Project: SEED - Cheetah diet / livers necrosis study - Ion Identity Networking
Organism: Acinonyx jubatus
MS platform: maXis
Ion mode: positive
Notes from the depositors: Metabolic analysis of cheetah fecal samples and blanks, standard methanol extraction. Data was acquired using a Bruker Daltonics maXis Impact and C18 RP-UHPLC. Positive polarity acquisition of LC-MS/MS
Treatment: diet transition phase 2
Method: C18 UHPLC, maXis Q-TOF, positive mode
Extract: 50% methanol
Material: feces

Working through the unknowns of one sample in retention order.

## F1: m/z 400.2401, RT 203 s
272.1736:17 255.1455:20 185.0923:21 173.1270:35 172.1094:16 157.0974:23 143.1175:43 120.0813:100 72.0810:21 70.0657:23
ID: Small ions: 157.0974 C7H13N2O2+, 120.0813 C8H10N+, 72.0810 C4H10N+, 70.0657 C4H8N+.

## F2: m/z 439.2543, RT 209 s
439.2543:100[precursor] 241.1295:86[C10H17N4O3+] 197.1389:30[C9H17N4O+] 187.1440:45[C9H19N2O2+] 180.1118:15 170.0924:64[C7H12N3O2+] 153.0655:15[C7H9N2O2+] 110.0707:23[C5H8N3+] 109.0765:18[C6H9N2+] 86.0976:17
ID: C21H35N4O6+; most likely C21H34N4O6 as [M+H]+. No structure assigned. Estimated probability 0.89.

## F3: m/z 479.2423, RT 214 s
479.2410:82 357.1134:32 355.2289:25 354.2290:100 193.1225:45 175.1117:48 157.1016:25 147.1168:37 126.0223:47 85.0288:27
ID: Small ions: 157.1016 C12H13+, 147.1168 C11H15+, 85.0288 C4H5O2+.

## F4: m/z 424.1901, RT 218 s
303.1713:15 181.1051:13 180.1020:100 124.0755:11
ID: Candidate ion formulas, none certain: C20H30N3O5S+, score 0.37. Small ions: 124.0755 C7H10NO+.

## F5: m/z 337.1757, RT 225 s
182.0813:15[C9H12NO3+] 165.0745:8 164.0705:100[C9H10NO2+] 136.0763:32[C8H10NO+] 124.0758:17[C7H10NO+]
ID: Ion formula probably C17H25N2O5+. Estimated probability 0.54.

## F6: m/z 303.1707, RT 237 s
257.1280:100[C15H17N2O2+ (loss of C2H6O)] 241.0963:22[C14H13N2O2+ (loss of C3H10O)] 240.1052:11 230.1337:12 229.1338:51[C14H17N2O+ (loss of C3H6O2)] 181.1087:14 180.1019:80[C10H14NO2+] 138.0905:10[C8H12NO+] 124.0743:29 121.0848:10
ID: Ion formula probably C17H23N2O3+. Estimated probability 0.82.

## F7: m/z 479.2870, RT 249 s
479.2871:100[precursor] 242.1325:12 241.1306:63 224.1028:13[C10H14N3O3+] 197.1393:16[C9H17N4O+] 170.0916:44[C7H12N3O2+] 153.0671:8 126.1000:16 124.0868:7[C6H10N3+] 109.0772:15
ID: Ion formula probably C24H39N4O6+. Estimated probability 0.67.

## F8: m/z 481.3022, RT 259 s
481.3030:100[precursor] 459.1360:14 441.1245:22 423.1138:12 241.1304:63[C10H17N4O3+] 224.1028:17[C10H14N3O3+] 197.1379:12 180.1142:9[C11H16O2+•] 170.0926:38[C7H12N3O2+] 153.0665:9[C7H9N2O2+]
ID: C24H41N4O6+; most likely C24H40N4O6 as [M+H]+. No structure assigned. Estimated probability 0.84.
Ranked candidates for C24H40N4O6 [M+H]+: Cn1cncc1CC(NC(=O)CCNC(=O)CCCCCCCCCCCCC(=O)O)C(=O)O (in silico) (0.23); other (0.77)

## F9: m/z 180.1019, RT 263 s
180.1024:19[precursor] 162.0909:5[C10H12NO+ (loss of H2O)] 121.0869:50 120.0807:100[C8H10N+ (loss of C2H4O2)] 117.0718:6 113.9643:7 107.0749:17 106.0652:20[C7H8N+ (loss of C3H6O2)] 77.0404:6
ID: Ion formula probably C10H14NO2+. This spectrum alone may not be enough to confirm it. Estimated probability 0.84.

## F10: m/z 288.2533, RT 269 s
271.2469:7 270.2432:29[C16H32NO2+ (loss of H2O)] 253.2359:14 252.2321:100[C16H30NO+ (loss of 2 H2O)] 224.2360:10 130.0648:5 121.0996:4 119.0844:6 95.0868:10 91.0559:4
ID: C16H34NO3+; most likely C16H33NO3 as [M+H]+. No structure assigned. This scan alone may not settle the call. Estimated probability 0.89.

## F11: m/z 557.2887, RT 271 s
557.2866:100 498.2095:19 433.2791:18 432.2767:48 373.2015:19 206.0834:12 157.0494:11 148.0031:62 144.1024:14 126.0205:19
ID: Small ions: 144.1024 C7H14NO2+.

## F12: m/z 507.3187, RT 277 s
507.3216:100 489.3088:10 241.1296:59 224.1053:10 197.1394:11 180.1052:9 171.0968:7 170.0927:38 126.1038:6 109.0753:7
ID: Losses from the precursor: H2O to 489.3088. Small ions: 170.0927 C7H12N3O2+.

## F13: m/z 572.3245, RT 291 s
520.3065:34 518.2938:71[C29H44NO5S+ (loss of 3 H2O)] 500.2801:74[C26H44O7S+•] 355.2641:100[C24H35O2+] 335.2374:42 319.2400:41 251.1824:49[C16H27S+] 182.0813:45[C9H12NO3+] 136.0775:35 126.0227:47[C2H8NO3S+]
ID: The ion is C29H50NO8S+. This scan alone may not settle the call. Estimated probability 0.96.

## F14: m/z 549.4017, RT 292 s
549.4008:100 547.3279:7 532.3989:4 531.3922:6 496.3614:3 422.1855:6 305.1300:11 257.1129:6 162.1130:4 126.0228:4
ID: The ion is C30H53N4O5+. This scan alone may not settle the call.

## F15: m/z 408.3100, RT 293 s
355.2845:28[C21H39O4+ (loss of C3H3N)] 354.2780:82[C24H36NO+ (loss of 3 H2O)] 337.2531:100[C24H33O+ (loss of H9NO3)] 319.2431:52[C24H31+ (loss of H11NO4)] 227.1433:43 213.1626:34 209.1326:34[C16H17+] 199.1482:30[C15H19+] 159.1157:36 145.1001:23
ID: C24H42NO4+; most likely C24H41NO4 as [M+H]+. No structure assigned. Estimated probability 0.89.
Ranked candidates for C24H41NO4 [M+H]+: CC(CCC(N)=O)C1CCC2C3C(O)CC4CC(O)CCC4(C)C3CC(O)C12C (0.45); CC(CCC(=O)O)C1CCC2C3C(O)CC4CC(N)CCC4(C)C3CC(O)C12C (0.05); other (0.50)

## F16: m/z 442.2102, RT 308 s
442.2097:100[precursor] 325.1527:18[C17H22N2NaO3+] 318.1277:23 317.1263:83[C18H18N2NaO2+] 313.1514:46[C16H22N2NaO3+] 202.0829:31 189.0751:20[C9H12NNaO2+•] 188.0680:38[C9H11NNaO2+] 147.0680:6 130.0665:22
ID: C25H29N3NaO3+; most likely C25H29N3O3 as [M+Na]+. No structure assigned. Estimated probability 0.77.

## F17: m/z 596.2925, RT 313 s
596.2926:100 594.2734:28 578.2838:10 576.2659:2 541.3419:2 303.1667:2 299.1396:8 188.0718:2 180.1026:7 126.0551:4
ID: Losses from the precursor: H2O to 578.2838. Small ions: 126.0551 C6H8NO2+.

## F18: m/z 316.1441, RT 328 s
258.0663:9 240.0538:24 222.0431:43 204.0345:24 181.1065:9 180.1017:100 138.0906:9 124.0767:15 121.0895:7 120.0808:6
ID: Reads as calcium adduct ion (CaC13H26NO5+). Estimated probability 0.51.

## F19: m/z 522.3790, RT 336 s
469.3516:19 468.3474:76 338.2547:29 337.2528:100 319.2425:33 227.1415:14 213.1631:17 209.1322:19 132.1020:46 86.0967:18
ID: The ion is C30H52NO6+.

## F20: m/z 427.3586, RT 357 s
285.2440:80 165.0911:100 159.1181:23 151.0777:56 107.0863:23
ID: Ion formula probably C29H47O2+. This scan alone may not settle the call.

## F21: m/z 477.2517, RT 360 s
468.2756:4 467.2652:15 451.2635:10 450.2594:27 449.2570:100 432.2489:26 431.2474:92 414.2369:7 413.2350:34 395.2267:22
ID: Losses from the precursor: CO to 449.2570, CH2O2 to 431.2474, CH2O2 + H2O to 413.2350.

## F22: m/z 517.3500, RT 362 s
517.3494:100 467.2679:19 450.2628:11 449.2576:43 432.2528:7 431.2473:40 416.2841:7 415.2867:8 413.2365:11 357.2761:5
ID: Ion formula probably C29H50NaO6+. Some main peaks are unassigned, so the spectrum may be mixed.

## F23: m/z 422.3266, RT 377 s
422.3258:100[precursor] 261.2237:9 144.1011:33[C7H14NO2+] 123.1156:9 121.1017:14[C9H13+] 109.1000:26 107.0850:9[C8H11+] 95.0857:22[C7H11+] 85.0290:95[C4H5O2+] 81.0695:18[C6H9+]
ID: Ion formula probably C25H44NO4+. This spectrum alone may not be enough to confirm it. Estimated probability 0.67.

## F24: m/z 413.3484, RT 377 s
413.3473:100[precursor] 397.3079:22 396.3245:22 354.3009:25[C21H40NO3+ (loss of CH5N3)] 175.1187:50[C6H15N4O2+] 159.1169:28[C12H15+] 158.0930:48[C6H12N3O2+] 121.1009:13[C9H13+] 116.0709:19[C5H10NO2+] 112.0862:26[C5H10N3+]
ID: [M+H]+ of C22H44N4O3; a weak lead is C16:0 N-Acyl Arginine, CCCCCCCCCCCCCCCC(=O)NC(CCCN=C(N)N)C(=O)O or something close to it. Estimated probability 0.62.
Ranked candidates for C22H44N4O3 [M+H]+: C16:0 N-Acyl Arginine, CCCCCCCCCCCCCCCC(=O)NC(CCCN=C(N)N)C(=O)O (0.30); other (0.70)

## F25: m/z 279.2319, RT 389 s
123.1169:15[C9H15+] 121.1012:9[C9H13+] 109.1015:56[C8H13+] 107.0859:10[C8H11+] 105.0709:12[C8H9+] 95.0851:100[C7H11+] 93.0700:12[C7H9+] 81.0701:69[C6H9+] 79.0542:16[C6H7+] 67.0555:21
ID: Probably FA 18:3, C18H30O2, as [M+H]+. Estimated probability 0.81.

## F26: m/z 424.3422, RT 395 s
424.3405:100[precursor] 335.1922:6 287.1592:6 263.2368:6[C18H31O+] 245.2277:11 165.0930:7 147.1175:9[C11H15+] 144.1017:22[C7H14NO2+] 95.0854:13[C7H11+] 85.0283:68[C4H5O2+]
ID: The ion is C25H46NO4+. Estimated probability 1.00.

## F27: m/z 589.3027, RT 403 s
558.0199:4 466.2389:6[C31H32NO3+] 464.2162:13[C26H30N3O5+] 303.1685:16 301.1512:20[C12H21N4O5+] 300.1424:19 299.1395:100[C17H19N2O3+] 297.1188:4 181.1032:4 180.1026:35[C10H14NO2+]
ID: [M+H]+ of C33H40N4O6; a weak lead is C=CC1=C(C)C(Cc2[nH]c(Cc3[nH]c(C=C4NC(=O)C(C)=C4CC)c(C)c3CCC(=O)O)c(CCC(=O)O)c2C)NC1=O or something close to it. Likely class: Tetrapyrroles and derivatives. Estimated probability 0.51.

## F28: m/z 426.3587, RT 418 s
426.3586:100[precursor] 368.2917:8 367.2823:12 309.2807:23 265.2575:8 144.0997:9 97.1032:6 95.0843:7 86.0317:7 85.0288:94[C4H5O2+]
ID: Tentatively the lipid CAR 18:1 (C25H48NO4, [M]+). This scan alone may not settle the call. Estimated probability 0.70.

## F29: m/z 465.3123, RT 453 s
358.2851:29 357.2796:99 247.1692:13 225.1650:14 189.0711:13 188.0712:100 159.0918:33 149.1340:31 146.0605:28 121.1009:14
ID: Small ions: 159.0918 C10H11N2+, 121.1009 C9H13+.

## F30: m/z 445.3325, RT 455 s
358.2803:24 357.2783:100[C24H37O2+ (loss of C4H8O2)] 339.2696:19[C24H35O+] 247.1687:27[C16H23O2+] 215.1804:18[C16H23+] 195.1373:16[C12H19O2+] 163.1483:25[C12H19+] 161.1322:24[C12H17+] 149.1335:18[C11H17+] 133.1020:16[C10H13+]
ID: [M+H-H2O]+ of C28H46O5; best candidate, uncertain: CC(CCC(=O)OCC=CCO)C1CCC2C3CCC4CC(O)CCC4(C)C3CC(O)C12C. Estimated probability 0.57.
Ranked candidates for C28H46O5 [M+H-H2O]+: CC(CCC(=O)OCC=CCO)C1CCC2C3CCC4CC(O)CCC4(C)C3CC(O)C12C (0.57); CC(CCC(=O)OCC=CCO)C1CCC2C3C(O)CC4CC(O)CCC4(C)C3CCC12C (0.16); other (0.27)
